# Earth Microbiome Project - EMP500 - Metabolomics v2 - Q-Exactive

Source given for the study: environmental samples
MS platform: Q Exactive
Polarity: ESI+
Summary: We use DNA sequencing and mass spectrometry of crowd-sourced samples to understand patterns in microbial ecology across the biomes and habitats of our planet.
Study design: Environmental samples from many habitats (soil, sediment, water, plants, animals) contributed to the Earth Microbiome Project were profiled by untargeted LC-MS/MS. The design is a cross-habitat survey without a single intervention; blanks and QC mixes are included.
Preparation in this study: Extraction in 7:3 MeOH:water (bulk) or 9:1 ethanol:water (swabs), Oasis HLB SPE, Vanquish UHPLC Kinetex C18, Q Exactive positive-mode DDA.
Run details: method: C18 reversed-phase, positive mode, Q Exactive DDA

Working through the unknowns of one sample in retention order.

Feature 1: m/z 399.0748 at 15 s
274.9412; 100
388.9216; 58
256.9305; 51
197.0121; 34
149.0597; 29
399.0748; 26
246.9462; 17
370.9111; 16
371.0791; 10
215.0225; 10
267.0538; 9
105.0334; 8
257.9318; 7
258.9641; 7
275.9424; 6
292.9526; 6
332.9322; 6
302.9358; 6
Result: Likely inorganic or metal-containing ion.

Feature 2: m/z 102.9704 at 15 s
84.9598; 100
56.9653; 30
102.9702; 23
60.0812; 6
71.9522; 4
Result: Likely inorganic or metal-containing ion.

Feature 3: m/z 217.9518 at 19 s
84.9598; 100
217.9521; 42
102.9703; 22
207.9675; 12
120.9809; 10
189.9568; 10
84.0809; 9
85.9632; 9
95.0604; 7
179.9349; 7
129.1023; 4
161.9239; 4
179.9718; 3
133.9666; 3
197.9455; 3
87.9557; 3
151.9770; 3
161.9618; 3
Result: Likely inorganic or metal-containing ion.

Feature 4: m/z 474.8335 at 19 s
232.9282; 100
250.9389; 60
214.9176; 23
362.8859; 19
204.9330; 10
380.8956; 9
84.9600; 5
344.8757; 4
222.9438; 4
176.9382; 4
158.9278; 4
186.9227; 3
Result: Likely inorganic or metal-containing ion.

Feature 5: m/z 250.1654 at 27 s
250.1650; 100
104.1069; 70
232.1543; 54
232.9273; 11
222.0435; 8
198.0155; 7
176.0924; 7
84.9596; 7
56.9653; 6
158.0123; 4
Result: Tentative composition C11H24NO5+. This ion alone may not settle the call.
Peak assignments: 250.1650 = C11H24NO5+ precursor; 232.1543 = C11H22NO4+ loss of H2O; 176.0924 = C7H14NO4+ loss of C4H10O; 104.1069 = C5H14NO+ loss of C6H10O4

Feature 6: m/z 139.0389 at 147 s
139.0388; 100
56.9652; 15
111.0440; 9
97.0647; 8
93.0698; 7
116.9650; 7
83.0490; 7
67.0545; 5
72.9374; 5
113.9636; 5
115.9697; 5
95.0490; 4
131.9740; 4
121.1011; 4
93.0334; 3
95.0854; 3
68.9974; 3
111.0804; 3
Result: Tentative composition C7H7O3+.

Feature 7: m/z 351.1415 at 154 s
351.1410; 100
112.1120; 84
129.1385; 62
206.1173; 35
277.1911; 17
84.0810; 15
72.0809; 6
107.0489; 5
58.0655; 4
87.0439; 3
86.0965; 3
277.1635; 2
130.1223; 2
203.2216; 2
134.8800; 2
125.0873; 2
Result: Fragments with one fitting formula: 129.1385 C7H17N2+, 112.1120 C7H14N+, 107.0489 C7H7O+, 84.0810 C5H10N+, 72.0809 C4H10N+, 58.0655 C3H8N+. Possible markers: 84.0810 (lysine or pipecolate immonium). Ranked ion formulas (unconfirmed): C14H19N6O5+, score 0.21.

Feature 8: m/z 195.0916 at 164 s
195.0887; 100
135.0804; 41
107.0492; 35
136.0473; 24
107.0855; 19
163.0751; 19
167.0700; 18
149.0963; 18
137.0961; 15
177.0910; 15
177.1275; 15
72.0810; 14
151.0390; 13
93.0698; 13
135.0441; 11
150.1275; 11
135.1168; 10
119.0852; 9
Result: Fragments with one fitting formula: 135.1168 C10H15+, 119.0852 C9H11+, 107.0855 C8H11+, 93.0698 C7H9+, 72.0810 C4H10N+.

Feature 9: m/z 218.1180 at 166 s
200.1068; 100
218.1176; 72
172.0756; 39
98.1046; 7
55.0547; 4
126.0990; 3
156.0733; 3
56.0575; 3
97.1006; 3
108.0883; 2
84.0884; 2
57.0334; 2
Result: Tentative composition C13H16NO2+.
Peak assignments: 218.1176 = C13H16NO2+ precursor; 200.1068 = C13H14NO+ loss of H2O; 172.0756 = C11H10NO+ loss of C2H6O

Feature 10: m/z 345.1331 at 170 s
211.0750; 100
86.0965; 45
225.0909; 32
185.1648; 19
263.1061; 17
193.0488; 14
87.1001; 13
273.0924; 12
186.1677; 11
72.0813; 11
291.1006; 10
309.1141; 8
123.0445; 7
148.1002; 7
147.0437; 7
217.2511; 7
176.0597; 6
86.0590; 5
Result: Fragments with one fitting formula: 123.0445 C7H7O2+, 86.0965 C5H12N+. Possible markers: 86.0965 (leucine or isoleucine immonium).

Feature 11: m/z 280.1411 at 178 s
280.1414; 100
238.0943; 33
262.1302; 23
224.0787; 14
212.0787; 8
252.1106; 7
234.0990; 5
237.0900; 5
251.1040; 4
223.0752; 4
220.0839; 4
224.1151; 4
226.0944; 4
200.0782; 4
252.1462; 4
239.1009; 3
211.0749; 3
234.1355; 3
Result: Tentative composition C19H19O2+. The selected precursor is its M+1 isotope peak.

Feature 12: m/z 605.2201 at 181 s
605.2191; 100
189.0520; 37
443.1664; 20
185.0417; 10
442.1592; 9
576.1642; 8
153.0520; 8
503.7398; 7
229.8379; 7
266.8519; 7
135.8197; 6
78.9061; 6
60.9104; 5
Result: Tentatively Tortoside B (Manglieside E), COc1cc(C2OCC(Cc3cc(OC)c(OC4OC(CO)C(O)C(O)C4O)c(OC)c3)C2CO)cc(OC)c1O or a related isomer (C28H38O13, [M+Na]+).
Ranked candidates for C28H38O13 [M+Na]+: Tortoside B (Manglieside E), COc1cc(C2OCC(Cc3cc(OC)c(OC4OC(CO)C(O)C(O)C4O)c(OC)c3)C2CO)cc(OC)c1O 0.18; 5,5'-Dimethoxylariciresinol 4-O-glucoside, COc1cc(CC2COC(c3cc(OC)c(OC4OC(CO)C(O)C(O)C4O)c(OC)c3)C2CO)cc(OC)c1O 0.18; COc1cc(C2CC(CO)C(Cc3cc(OC)c(OC4OC(CO)C(O)C(O)C4O)c(OC)c3)O2)cc(OC)c1O 0.05; something else 0.59
Peak assignments: 605.2191 = C28H38NaO13+ precursor; 443.1664 = C22H28NaO8+ loss of C6H10O5; 442.1592 = C22H27NaO8+•; 189.0520 = C9H10NaO3+; 185.0417 = C6H10NaO5+; 153.0520 = C6H10NaO3+

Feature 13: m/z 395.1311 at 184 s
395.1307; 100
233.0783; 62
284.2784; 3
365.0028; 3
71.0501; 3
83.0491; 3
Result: Tentative composition C17H24NaO9+.
Peak assignments: 395.1307 = C17H24NaO9+ precursor; 233.0783 = C11H14NaO4+ loss of C6H10O5; 83.0491 = C5H7O+

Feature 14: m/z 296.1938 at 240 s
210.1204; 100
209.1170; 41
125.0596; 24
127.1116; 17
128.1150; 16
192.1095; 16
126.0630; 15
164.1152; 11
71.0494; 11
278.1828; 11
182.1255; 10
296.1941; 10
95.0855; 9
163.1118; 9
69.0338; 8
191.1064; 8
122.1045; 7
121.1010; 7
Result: Tentative composition C17H27O4+. The selected precursor is its M+1 isotope peak.

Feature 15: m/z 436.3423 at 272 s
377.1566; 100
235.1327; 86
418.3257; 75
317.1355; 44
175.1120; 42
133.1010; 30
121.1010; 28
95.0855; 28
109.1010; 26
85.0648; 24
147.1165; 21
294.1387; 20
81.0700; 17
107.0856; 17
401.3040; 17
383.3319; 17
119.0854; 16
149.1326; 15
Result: Composition C26H46NO4+; not identified further.
Peak assignments: 401.3040 = C26H41O3+ loss of H2O + NH3; 235.1327 = C14H19O3+; 175.1120 = C12H15O+; 149.1326 = C11H17+; 147.1165 = C11H15+; 119.0854 = C9H11+; 109.1010 = C8H13+; 107.0856 = C8H11+; 95.0855 = C7H11+; 85.0648 = C5H9O+; 81.0700 = C6H9+
